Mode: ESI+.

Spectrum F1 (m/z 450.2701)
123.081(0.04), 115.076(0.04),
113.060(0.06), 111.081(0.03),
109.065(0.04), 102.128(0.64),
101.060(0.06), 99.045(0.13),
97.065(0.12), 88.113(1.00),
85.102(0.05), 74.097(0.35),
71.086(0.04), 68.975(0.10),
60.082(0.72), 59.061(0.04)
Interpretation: Low-mass fragments fit 113.060 C6H9O2+, 102.128 C6H16N+, 101.060 C5H9O2+, 99.045 C5H7O2+, 97.065 C6H9O+, 88.113 C5H14N+, 74.097 C4H12N+. RT = 6.0 min Energy setting: 30.

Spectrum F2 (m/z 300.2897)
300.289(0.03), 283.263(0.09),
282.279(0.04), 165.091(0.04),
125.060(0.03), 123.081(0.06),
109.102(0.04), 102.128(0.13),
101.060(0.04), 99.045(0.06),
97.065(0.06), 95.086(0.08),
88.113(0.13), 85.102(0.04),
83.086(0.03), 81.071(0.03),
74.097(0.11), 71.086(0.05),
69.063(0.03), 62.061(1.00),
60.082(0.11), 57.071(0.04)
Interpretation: [M+H]+ of C18H37NO2; probably Palmitoylethanolamide, CCCCCCCCCCCCCCCC(=O)NCCO or a near isomer. Class: Organonitrogen compounds. The spectrum may be mixed. RT = 6.3 min Energy setting: 30.
Ranked candidates for C18H37NO2 [M+H]+: 83% Palmitoylethanolamide, CCCCCCCCCCCCCCCC(=O)NCCO | 17% something else
Assigned peaks: 300.289: C18H38NO2+ precursor | 283.263: C18H35O2+ (NH3 lost) | 282.279: C18H36NO+ (H2O lost) | 123.081: C8H11O+ | 102.128: C6H16N+ | 99.045: C5H7O2+ | 97.065: C6H9O+ | 95.086: C7H11+ | 88.113: C5H14N+ | 74.097: C4H12N+ | 71.086: C5H11+ | 62.061: C2H8NO+ | 60.082: C3H10N+

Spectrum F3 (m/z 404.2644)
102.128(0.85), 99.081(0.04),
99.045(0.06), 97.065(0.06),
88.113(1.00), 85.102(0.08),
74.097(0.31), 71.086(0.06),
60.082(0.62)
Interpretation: Low-mass fragments fit 102.128 C6H16N+, 99.045 C5H7O2+, 97.065 C6H9O+, 88.113 C5H14N+, 85.102 C6H13+, 74.097 C4H12N+, 71.086 C5H11+. RT = 6.2 min Energy setting: 30.

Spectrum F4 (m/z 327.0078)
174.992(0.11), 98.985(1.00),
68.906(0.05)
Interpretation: Ion formula probably C9H19Cl3O4P+. RT = 6.2 min Energy setting: 30.

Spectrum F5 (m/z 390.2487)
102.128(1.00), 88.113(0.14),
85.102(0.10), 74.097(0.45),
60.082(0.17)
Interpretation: Ion formula probably C19H36NO7+. The spectrum may be mixed. RT = 6.2 min Energy setting: 30.
Assigned peaks: 85.102: C6H13+

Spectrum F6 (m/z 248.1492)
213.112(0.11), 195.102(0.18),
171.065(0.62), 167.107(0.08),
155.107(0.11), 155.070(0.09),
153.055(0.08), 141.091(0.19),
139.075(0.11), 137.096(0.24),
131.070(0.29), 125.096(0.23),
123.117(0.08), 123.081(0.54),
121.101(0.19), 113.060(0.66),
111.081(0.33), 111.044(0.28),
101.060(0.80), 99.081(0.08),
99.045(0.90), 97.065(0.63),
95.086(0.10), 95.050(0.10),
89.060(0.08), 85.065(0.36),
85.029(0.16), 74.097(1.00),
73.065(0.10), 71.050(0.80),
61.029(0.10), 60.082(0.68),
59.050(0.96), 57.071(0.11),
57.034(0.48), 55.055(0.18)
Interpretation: Ion formula probably C11H22NO5+. RT = 5.9 min Energy setting: 30.
Assigned peaks: 213.112: C11H17O4+ (H2O + NH3 lost) | 195.102: C11H15O3+ (2 H2O + NH3 lost) | 171.065: C8H11O4+ (C3H11NO lost) | 167.107: C10H15O2+ (CH7NO3 lost) | 155.107: C9H15O2+ (C2H7NO3 lost) | 155.070: C8H11O3+ (C3H11NO2 lost) | 153.055: C8H9O3+ (C3H13NO2 lost) | 141.091: C8H13O2+ | 139.075: C8H11O2+ | 137.096: C9H13O+ | 131.070: C6H11O3+ | 125.096: C8H13O+ | 123.117: C9H15+ | 123.081: C8H11O+ | 121.101: C9H13+ | 113.060: C6H9O2+ | 111.081: C7H11O+ | 111.044: C6H7O2+ | 101.060: C5H9O2+ | 99.081: C6H11O+ | 99.045: C5H7O2+ | 97.065: C6H9O+ | 95.086: C7H11+ | 95.050: C6H7O+ | 89.060: C4H9O2+ | 85.065: C5H9O+ | 85.029: C4H5O2+ | 73.065: C4H9O+ | 71.050: C4H7O+ | 61.029: C2H5O2+ | 59.050: C3H7O+ | 57.071: C4H9+ | 57.034: C3H5O+ | 55.055: C4H7+

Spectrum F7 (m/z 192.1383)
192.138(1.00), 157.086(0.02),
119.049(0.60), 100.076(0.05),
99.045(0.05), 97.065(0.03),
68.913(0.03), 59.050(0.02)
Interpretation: The ion is C12H18NO+. A better scan would help confirm this. RT = 6.1 min Energy setting: 30.
Assigned peaks: 192.138: C12H18NO+ precursor | 119.049: C8H7O+ (C4H11N lost) | 100.076: C5H10NO+ (C7H8 lost) | 97.065: C6H9O+ (C6H9N lost) | 59.050: C3H7O+

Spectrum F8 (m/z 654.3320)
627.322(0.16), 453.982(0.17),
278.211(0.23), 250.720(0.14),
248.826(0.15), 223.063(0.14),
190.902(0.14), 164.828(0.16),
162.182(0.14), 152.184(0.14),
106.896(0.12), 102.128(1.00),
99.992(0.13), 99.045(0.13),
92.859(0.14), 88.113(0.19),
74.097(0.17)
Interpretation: Losses from the precursor: HCN to 627.322. Low-mass fragments fit 102.128 C6H16N+, 99.045 C5H7O2+, 88.113 C5H14N+, 74.097 C4H12N+. RT = 5.7 min Energy setting: 30.

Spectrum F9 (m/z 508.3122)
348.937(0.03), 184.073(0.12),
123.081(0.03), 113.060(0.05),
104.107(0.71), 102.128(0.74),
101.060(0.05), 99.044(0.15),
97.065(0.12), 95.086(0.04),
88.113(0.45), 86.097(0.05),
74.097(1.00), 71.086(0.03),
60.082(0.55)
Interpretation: Ranked ion formulas (unconfirmed): C24H46NO10+ (score 0.75, explains 81%). If C24H46NO10+: fragment formulas: 113.060 C6H9O2+, 101.060 C5H9O2+, 99.044 C5H7O2+, 97.065 C6H9O+. RT = 6.2 min Energy setting: 30.

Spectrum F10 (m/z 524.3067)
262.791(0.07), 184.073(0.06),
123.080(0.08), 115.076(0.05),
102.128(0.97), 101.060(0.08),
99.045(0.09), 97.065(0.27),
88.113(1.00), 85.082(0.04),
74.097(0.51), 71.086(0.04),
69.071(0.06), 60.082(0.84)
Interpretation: Low-mass fragments fit 123.080 C8H11O+, 102.128 C6H16N+, 101.060 C5H9O2+, 99.045 C5H7O2+, 97.065 C6H9O+, 88.113 C5H14N+, 74.097 C4H12N+. RT = 6.0 min Energy setting: 30.

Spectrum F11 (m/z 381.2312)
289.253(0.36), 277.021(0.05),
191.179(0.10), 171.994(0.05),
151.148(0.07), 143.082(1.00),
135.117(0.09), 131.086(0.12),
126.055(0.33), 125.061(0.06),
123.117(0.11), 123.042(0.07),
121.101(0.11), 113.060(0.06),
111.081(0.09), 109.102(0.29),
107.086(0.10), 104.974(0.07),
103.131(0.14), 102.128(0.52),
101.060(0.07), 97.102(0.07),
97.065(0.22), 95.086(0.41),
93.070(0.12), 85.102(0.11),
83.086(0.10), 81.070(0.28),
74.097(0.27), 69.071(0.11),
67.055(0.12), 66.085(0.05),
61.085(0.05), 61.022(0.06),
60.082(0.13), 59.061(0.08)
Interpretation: Low-mass fragments fit 151.148 C11H19+, 143.082 C6H11N2O2+, 135.117 C10H15+, 131.086 C10H11+, 126.055 C6H8NO2+, 123.117 C9H15+, 121.101 C9H13+, 113.060 C6H9O2+, 111.081 C7H11O+, 109.102 C8H13+, 107.086 C8H11+, 102.128 C6H16N+, 101.060 C5H9O2+, 97.102 C7H13+, 97.065 C6H9O+, 95.086 C7H11+, 93.070 C7H9+, 85.102 C6H13+, 83.086 C6H11+, 81.070 C6H9+, 74.097 C4H12N+, 69.071 C5H9+, 67.055 C5H7+, 59.061 C2H7N2+. RT = 6.0 min Energy setting: 30.

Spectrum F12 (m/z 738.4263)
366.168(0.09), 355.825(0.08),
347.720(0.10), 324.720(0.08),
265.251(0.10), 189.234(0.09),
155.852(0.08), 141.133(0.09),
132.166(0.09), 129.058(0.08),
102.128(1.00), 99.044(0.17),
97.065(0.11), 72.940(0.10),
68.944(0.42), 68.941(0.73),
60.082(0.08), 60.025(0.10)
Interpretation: Low-mass fragments fit 102.128 C6H16N+, 99.044 C5H7O2+, 97.065 C6H9O+. RT = 5.7 min Energy setting: 30.

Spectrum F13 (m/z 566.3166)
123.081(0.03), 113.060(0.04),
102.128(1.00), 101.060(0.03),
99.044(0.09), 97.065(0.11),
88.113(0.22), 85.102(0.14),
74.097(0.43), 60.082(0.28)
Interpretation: Ranked ion formulas (unconfirmed): C26H48NO12+ (score 0.74, explains 73%). If C26H48NO12+: main product ions: 99.044 C5H7O2+, 97.065 C6H9O+, 85.102 C6H13+. The spectrum may be mixed. RT = 6.2 min Energy setting: 30.

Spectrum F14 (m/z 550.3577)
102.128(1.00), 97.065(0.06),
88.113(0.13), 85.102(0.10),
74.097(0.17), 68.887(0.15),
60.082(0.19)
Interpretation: Ranked ion formulas (unconfirmed): C27H52NO10+ (score 0.55, explains 68%). If C27H52NO10+: assigned ions: 97.065 C6H9O+, 85.102 C6H13+. RT = 6.2 min Energy setting: 30.

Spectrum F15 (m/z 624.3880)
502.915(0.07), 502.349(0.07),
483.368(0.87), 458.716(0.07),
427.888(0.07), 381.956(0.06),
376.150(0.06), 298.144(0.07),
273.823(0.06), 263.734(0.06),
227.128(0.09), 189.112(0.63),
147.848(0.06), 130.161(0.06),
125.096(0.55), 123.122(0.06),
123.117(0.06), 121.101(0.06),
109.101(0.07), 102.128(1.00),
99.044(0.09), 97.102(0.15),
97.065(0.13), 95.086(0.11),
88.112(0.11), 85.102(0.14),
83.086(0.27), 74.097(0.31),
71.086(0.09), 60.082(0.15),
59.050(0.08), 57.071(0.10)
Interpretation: Ion formula probably C30H59NO10P+. RT = 6.2 min Energy setting: 30.
Assigned peaks: 502.349: C23H53NO8P+ | 483.368: C28H51O6+ | 298.144: C18H20NO3+ | 227.128: C12H19O4+ | 189.112: C9H17O4+ | 125.096: C8H13O+ | 123.117: C9H15+ | 121.101: C9H13+ | 109.101: C8H13+ | 102.128: C6H16N+ | 99.044: C5H7O2+ | 97.102: C7H13+ | 97.065: C6H9O+ | 95.086: C7H11+ | 88.112: C5H14N+ | 85.102: C6H13+ | 83.086: C6H11+ | 74.097: C4H12N+ | 71.086: C5H11+ | 60.082: C3H10N+ | 59.050: C3H7O+ | 57.071: C4H9+

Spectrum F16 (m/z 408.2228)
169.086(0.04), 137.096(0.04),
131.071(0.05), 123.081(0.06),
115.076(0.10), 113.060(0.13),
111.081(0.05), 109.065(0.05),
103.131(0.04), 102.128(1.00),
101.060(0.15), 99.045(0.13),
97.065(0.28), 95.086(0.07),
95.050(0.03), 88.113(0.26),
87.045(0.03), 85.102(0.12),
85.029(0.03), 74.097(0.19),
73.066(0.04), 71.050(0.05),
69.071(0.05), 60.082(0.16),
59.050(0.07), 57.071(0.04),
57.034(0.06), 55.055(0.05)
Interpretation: Ion formula probably C18H34NO9+. RT = 6.2 min Energy setting: 30.
Assigned peaks: 131.071: C6H11O3+ | 123.081: C8H11O+ | 115.076: C6H11O2+ | 113.060: C6H9O2+ | 111.081: C7H11O+ | 109.065: C7H9O+ | 101.060: C5H9O2+ | 99.045: C5H7O2+ | 97.065: C6H9O+ | 95.086: C7H11+ | 85.102: C6H13+ | 71.050: C4H7O+ | 69.071: C5H9+ | 59.050: C3H7O+ | 57.071: C4H9+ | 57.034: C3H5O+ | 55.055: C4H7+

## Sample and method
Species: Homo sapiens
Mass spectrometer: Thermo Q Exactive Orbitrap
Preparation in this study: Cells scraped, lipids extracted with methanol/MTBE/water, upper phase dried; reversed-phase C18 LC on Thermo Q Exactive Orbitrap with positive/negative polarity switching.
Sample metadata: material: pancreatic cancer cells; extract: methanol/MTBE/water lipid extraction (upper MTBE phase); strain: MiaPaCa-2; chromatography: Reversed phase; Cadenza CD-C18 HPLC column (3.0 μm) 2.0 mm i.d. x 150 mm length (Imtakt, CD025)
Data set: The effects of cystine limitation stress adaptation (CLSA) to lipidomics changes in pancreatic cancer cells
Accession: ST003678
